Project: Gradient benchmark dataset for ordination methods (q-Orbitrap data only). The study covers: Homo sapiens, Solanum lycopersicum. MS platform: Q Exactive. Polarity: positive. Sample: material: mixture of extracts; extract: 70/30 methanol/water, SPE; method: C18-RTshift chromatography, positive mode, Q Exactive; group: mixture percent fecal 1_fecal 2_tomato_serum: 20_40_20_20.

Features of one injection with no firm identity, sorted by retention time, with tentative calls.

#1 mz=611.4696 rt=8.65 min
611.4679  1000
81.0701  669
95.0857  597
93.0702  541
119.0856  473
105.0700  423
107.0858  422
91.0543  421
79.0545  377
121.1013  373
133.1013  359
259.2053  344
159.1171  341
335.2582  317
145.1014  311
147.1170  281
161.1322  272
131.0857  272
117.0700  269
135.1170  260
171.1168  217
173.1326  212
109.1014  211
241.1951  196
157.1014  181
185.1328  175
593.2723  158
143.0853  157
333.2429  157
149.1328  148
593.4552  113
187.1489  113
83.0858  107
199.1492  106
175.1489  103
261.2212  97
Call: Ion formula probably C39H63O5+. This scan alone may not settle the call. Confidence 0.78.
Assigned peaks: 79.0545 C6H7+ | 81.0701 C6H9+ | 83.0858 C6H11+ | 91.0543 C7H7+ | 93.0702 C7H9+ | 95.0857 C7H11+ | 105.0700 C8H9+ | 107.0858 C8H11+ | 109.1014 C8H13+ | 117.0700 C9H9+ | 119.0856 C9H11+ | 131.0857 C10H11+ | 143.0853 C11H11+ | 145.1014 C11H13+ | 147.1170 C11H15+ | 149.1328 C11H17+ | 157.1014 C12H13+ | 159.1171 C12H15+ | 161.1322 C12H17+ | 171.1168 C13H15+ | 173.1326 C13H17+ | 175.1489 C13H19+ | 185.1328 C14H17+ | 187.1489 C14H19+ | 199.1492 C15H19+ | 241.1951 C18H25+ | 259.2053 C18H27O+ | 261.2212 C18H29O+ | 333.2429 C21H33O3+ | 335.2582 C21H35O3+ | 593.4552 C39H61O4+ (H2O lost) | 611.4679 precursor

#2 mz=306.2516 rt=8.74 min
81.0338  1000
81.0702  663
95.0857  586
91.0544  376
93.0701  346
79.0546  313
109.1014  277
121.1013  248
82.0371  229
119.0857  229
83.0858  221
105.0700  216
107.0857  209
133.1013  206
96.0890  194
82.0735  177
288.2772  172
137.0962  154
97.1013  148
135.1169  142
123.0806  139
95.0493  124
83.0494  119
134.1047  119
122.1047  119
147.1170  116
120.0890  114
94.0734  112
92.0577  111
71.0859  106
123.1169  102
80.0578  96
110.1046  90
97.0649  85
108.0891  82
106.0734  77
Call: Composition C20H33O2+; not identified further. The selected precursor is its M+1 isotope peak. Confidence 0.97.

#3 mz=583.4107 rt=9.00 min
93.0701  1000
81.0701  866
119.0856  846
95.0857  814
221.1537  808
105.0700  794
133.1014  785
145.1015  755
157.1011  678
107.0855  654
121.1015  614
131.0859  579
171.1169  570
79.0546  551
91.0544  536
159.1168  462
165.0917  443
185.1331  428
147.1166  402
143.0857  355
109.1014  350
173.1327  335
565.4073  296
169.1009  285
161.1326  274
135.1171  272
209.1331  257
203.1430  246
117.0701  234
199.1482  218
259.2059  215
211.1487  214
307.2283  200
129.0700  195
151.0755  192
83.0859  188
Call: Low-mass fragments fit 173.1327 C13H17+, 171.1169 C13H15+, 169.1009 C13H13+, 165.0917 C10H13O2+, 161.1326 C12H17+, 159.1168 C12H15+, 157.1011 C12H13+, 147.1166 C11H15+, 145.1015 C11H13+, 143.0857 C11H11+, 131.0859 C10H11+, 129.0700 C10H9+, 119.0856 C9H11+, 117.0701 C9H9+, 109.1014 C8H13+, 107.0855 C8H11+, 105.0700 C8H9+, 95.0857 C7H11+, 93.0701 C7H9+, 91.0544 C7H7+, 83.0859 C6H11+, 81.0701 C6H9+, 79.0546 C6H7+. Tentative formulas, best first: C35H55N2O5+ (score 0.26, explains 100%). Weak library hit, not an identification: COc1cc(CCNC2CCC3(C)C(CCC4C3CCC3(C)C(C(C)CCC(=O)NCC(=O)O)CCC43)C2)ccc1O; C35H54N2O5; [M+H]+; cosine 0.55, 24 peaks.

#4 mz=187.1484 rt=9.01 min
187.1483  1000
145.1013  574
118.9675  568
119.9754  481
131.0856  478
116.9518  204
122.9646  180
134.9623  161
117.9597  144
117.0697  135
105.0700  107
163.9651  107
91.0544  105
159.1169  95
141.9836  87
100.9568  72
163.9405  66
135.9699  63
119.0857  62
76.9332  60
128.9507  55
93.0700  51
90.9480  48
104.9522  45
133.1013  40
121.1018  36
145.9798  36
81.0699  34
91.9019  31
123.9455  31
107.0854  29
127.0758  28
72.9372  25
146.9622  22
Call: Ion formula probably C14H19+.

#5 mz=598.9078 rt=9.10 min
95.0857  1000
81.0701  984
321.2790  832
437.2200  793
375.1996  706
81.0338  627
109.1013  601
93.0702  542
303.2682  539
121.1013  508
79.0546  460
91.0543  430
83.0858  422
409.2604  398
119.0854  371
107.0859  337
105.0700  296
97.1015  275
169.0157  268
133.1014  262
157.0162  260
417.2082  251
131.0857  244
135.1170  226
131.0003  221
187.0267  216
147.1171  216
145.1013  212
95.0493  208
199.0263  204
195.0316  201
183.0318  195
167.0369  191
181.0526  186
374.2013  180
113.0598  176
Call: Low-mass fragments fit 147.1171 C11H15+, 145.1013 C11H13+, 131.0857 C10H11+, 119.0854 C9H11+, 113.0598 C6H9O2+, 109.1013 C8H13+, 107.0859 C8H11+, 105.0700 C8H9+, 97.1015 C7H13+, 95.0857 C7H11+, 95.0493 C6H7O+, 93.0702 C7H9+, 91.0543 C7H7+, 83.0858 C6H11+, 81.0701 C6H9+, 81.0338 C5H5O+, 79.0546 C6H7+. No confident formula. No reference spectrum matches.

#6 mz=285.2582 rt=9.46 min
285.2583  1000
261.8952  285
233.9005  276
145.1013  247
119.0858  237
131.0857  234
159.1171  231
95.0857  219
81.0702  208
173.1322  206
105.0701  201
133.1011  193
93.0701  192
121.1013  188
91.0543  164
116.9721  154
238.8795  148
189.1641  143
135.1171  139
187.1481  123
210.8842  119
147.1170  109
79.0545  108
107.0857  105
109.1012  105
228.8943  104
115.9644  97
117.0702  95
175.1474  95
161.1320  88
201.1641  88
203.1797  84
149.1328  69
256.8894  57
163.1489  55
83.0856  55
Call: Composition C21H33+; not identified further. Confidence 1.00.
Assigned peaks: 79.0545 C6H7+ | 81.0702 C6H9+ | 83.0856 C6H11+ | 91.0543 C7H7+ | 93.0701 C7H9+ | 95.0857 C7H11+ | 105.0701 C8H9+ | 107.0857 C8H11+ | 109.1012 C8H13+ | 117.0702 C9H9+ | 119.0858 C9H11+ | 131.0857 C10H11+ | 145.1013 C11H13+ | 147.1170 C11H15+ | 149.1328 C11H17+ | 159.1171 C12H15+ | 161.1320 C12H17+ | 163.1489 C12H19+ | 173.1322 C13H17+ | 175.1474 C13H19+ | 187.1481 C14H19+ (C7H14 lost) | 189.1641 C14H21+ (C7H12 lost) | 201.1641 C15H21+ (C6H12 lost) | 203.1797 C15H23+ (C6H10 lost) | 285.2583 precursor

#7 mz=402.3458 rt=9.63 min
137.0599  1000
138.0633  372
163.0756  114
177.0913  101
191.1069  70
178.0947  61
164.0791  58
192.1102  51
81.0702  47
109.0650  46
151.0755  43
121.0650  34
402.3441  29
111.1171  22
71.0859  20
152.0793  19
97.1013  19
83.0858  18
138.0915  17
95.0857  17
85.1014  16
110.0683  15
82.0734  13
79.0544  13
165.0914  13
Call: Composition C27H45O2+; not identified further. The selected precursor is its M+1 isotope peak. Confidence 0.92.

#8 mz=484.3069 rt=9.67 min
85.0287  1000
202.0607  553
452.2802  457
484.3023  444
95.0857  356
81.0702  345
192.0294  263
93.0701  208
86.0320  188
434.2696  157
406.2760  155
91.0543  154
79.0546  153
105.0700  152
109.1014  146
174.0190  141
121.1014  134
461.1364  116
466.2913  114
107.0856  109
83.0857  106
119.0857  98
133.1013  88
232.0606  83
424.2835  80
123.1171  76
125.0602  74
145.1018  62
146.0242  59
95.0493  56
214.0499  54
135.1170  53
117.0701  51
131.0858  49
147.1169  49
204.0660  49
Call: Ion formula probably C29H42NO5+. Confidence 0.86.
Assigned peaks: 79.0546 C6H7+ | 81.0702 C6H9+ | 83.0857 C6H11+ | 85.0287 C4H5O2+ | 91.0543 C7H7+ | 93.0701 C7H9+ | 95.0493 C6H7O+ | 95.0857 C7H11+ | 105.0700 C8H9+ | 107.0856 C8H11+ | 109.1014 C8H13+ | 117.0701 C9H9+ | 119.0857 C9H11+ | 123.1171 C9H15+ | 125.0602 C7H9O2+ | 131.0858 C10H11+ | 145.1018 C11H13+ | 147.1169 C11H15+ | 192.0294 C9H6NO4+ | 214.0499 C12H8NO3+ | 232.0606 C12H10NO4+ | 406.2760 C27H36NO2+ (C2H6O3 lost) | 424.2835 C27H38NO3+ (C2H4O2 lost) | 434.2696 C28H36NO3+ (CH6O2 lost) | 452.2802 C28H38NO4+ (CH4O lost) | 484.3023 precursor

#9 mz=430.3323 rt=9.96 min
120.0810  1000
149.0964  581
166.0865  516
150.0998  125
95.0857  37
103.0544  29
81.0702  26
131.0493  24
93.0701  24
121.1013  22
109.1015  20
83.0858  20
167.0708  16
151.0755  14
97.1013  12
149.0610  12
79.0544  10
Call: A weak lead: FA 18:1 amide of phenylalanine, C27H43NO3, [M+H]+. Confidence 0.52.
Assigned peaks: 120.0810 C8H10N+ | 149.0964 C10H13O+ | 166.0865 C9H12NO2+

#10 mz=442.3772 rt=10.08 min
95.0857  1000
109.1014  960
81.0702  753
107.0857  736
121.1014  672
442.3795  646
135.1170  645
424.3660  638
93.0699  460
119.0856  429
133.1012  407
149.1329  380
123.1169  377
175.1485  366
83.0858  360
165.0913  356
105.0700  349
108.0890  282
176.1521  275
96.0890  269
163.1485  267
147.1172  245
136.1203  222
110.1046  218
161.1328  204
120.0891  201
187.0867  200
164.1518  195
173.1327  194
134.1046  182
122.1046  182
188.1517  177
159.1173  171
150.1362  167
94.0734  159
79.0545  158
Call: Composition C30H49O2+; not identified further. The selected precursor is its M+1 isotope peak. Confidence 0.98.

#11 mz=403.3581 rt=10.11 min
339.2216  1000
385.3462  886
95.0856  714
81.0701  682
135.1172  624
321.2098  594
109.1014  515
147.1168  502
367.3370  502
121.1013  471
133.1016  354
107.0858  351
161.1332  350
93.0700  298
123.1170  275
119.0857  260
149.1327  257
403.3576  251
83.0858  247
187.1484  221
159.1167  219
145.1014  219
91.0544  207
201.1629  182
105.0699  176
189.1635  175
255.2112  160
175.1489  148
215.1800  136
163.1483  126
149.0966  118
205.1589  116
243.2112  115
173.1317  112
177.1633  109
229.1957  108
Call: Composition C27H47O2+; not identified further. Confidence 1.00.
Structure candidates for C27H46O2 [M+H]+, most likely first: 0.21 26-hydroxycholesterol, CC(CO)CCCC(C)C1CCC2C3CC=C4CC(O)CCC4(C)C3CCC12C | 0.03 25-Hydroxycholesterol, CC(CCCC(C)(C)O)C1CCC2C3CC=C4CC(O)CCC4(C)C3CCC12C | 0.76 not listed
Assigned peaks: 81.0701 C6H9+ | 83.0858 C6H11+ | 91.0544 C7H7+ | 93.0700 C7H9+ | 95.0856 C7H11+ | 105.0699 C8H9+ | 107.0858 C8H11+ | 109.1014 C8H13+ | 119.0857 C9H11+ | 123.1170 C9H15+ | 145.1014 C11H13+ | 147.1168 C11H15+ | 149.0966 C10H13O+ | 149.1327 C11H17+ | 159.1167 C12H15+ | 161.1332 C12H17+ | 163.1483 C12H19+ | 173.1317 C13H17+ | 175.1489 C13H19+ | 177.1633 C13H21+ | 187.1484 C14H19+ | 189.1635 C14H21+ | 205.1589 C14H21O+ | 215.1800 C16H23+ | 229.1957 C17H25+ | 243.2112 C18H27+ | 367.3370 C27H43+ (2 H2O lost) | 385.3462 C27H45O+ (H2O lost) | 403.3576 precursor

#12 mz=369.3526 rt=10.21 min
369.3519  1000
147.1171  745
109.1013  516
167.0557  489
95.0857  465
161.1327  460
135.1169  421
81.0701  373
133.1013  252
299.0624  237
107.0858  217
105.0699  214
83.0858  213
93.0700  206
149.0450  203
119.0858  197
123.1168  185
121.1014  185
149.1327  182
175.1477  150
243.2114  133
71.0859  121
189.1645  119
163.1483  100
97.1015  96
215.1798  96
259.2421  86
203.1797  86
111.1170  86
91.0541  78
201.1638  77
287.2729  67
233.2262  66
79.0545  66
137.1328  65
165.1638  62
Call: [M+H-2H2O]+ of C27H48O2; a weak lead is 5-beta-cholestan-3-beta,6-beta-diol, CC(C)CCCC(C)C1CCC2C3CC(O)C4CC(O)CCC4(C)C3CCC12C or something close to it. Confidence 0.67.
Structure candidates, most likely first: 0.30 Cholesterol, CC(C)CCCC(C)C1CCC2C3CC=C4CC(O)CCC4(C)C3CCC12C as [M+H-H2O]+ | 0.05 5-beta-cholestan-3-beta,6-beta-diol, CC(C)CCCC(C)C1CCC2C3CC(O)C4CC(O)CCC4(C)C3CCC12C as [M+H-2H2O]+ | 0.65 not listed
Assigned peaks: 71.0859 C5H11+ | 79.0545 C6H7+ | 81.0701 C6H9+ | 83.0858 C6H11+ | 91.0541 C7H7+ | 93.0700 C7H9+ | 95.0857 C7H11+ | 97.1015 C7H13+ | 105.0699 C8H9+ | 107.0858 C8H11+ | 109.1013 C8H13+ | 111.1170 C8H15+ | 119.0858 C9H11+ | 123.1168 C9H15+ | 137.1328 C10H17+ | 147.1171 C11H15+ | 149.1327 C11H17+ | 161.1327 C12H17+ | 163.1483 C12H19+ | 165.1638 C12H21+ | 175.1477 C13H19+ | 189.1645 C14H21+ | 201.1638 C15H21+ | 203.1797 C15H23+ | 215.1798 C16H23+ | 233.2262 C17H29+ | 243.2114 C18H27+ | 259.2421 C19H31+ | 287.2729 C21H35+ (C6H10 lost) | 369.3519 precursor

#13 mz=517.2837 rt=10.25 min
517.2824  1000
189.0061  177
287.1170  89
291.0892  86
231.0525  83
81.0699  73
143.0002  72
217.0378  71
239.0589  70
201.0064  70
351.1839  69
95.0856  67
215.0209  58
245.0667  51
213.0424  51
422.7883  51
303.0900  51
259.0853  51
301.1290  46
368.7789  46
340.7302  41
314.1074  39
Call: Low-mass fragments fit 95.0856 C7H11+, 81.0699 C6H9+. No confident formula. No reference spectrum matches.

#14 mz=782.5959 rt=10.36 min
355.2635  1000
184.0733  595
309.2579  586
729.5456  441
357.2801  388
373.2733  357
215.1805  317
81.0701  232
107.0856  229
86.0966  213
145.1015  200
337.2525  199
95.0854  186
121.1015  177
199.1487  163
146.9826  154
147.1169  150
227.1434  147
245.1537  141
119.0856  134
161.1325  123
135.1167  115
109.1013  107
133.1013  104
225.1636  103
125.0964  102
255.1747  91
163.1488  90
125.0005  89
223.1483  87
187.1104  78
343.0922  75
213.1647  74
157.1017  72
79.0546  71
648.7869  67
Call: Low-mass fragments fit 163.1488 C12H19+, 161.1325 C12H17+, 157.1017 C12H13+, 147.1169 C11H15+, 145.1015 C11H13+, 125.0964 C8H13O+, 119.0856 C9H11+, 109.1013 C8H13+, 107.0856 C8H11+, 95.0854 C7H11+, 86.0966 C5H12N+, 81.0701 C6H9+, 79.0546 C6H7+. No confident formula. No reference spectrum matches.

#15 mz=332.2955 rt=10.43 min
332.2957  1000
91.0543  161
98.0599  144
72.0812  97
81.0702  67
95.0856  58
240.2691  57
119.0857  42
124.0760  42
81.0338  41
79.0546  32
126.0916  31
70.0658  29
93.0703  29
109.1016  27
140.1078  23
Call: A weak lead: FA 18:3 amide of pyrrolidine, C22H37NO, [M+H]+. Confidence 0.56.
Assigned peaks: 70.0658 C4H8N+ | 72.0812 C4H10N+ | 79.0546 C6H7+ | 81.0338 C5H5O+ | 81.0702 C6H9+ | 91.0543 C7H7+ | 93.0703 C7H9+ | 95.0856 C7H11+ | 98.0599 C5H8NO+ | 109.1016 C8H13+ | 119.0857 C9H11+ | 124.0760 C7H10NO+ | 126.0916 C7H12NO+ | 140.1078 C8H14NO+ | 240.2691 C16H34N+ (C6H4O lost) | 332.2957 precursor

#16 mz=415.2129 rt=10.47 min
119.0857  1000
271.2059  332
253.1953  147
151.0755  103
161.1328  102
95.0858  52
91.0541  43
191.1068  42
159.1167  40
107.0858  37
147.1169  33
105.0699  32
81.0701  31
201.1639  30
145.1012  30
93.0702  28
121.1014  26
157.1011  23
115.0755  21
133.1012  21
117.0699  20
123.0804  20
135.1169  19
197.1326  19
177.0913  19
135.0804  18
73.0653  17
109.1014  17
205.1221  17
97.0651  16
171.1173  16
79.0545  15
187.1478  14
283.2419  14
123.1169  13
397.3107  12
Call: Ion formula probably C24H31O6+. Confidence 0.55.
Assigned peaks: 91.0541 C7H7+ | 95.0858 C7H11+ | 119.0857 C9H11+ | 151.0755 C9H11O2+ | 159.1167 C12H15+ | 161.1328 C12H17+ | 191.1068 C12H15O2+ | 253.1953 C19H25+ | 271.2059 C19H27O+
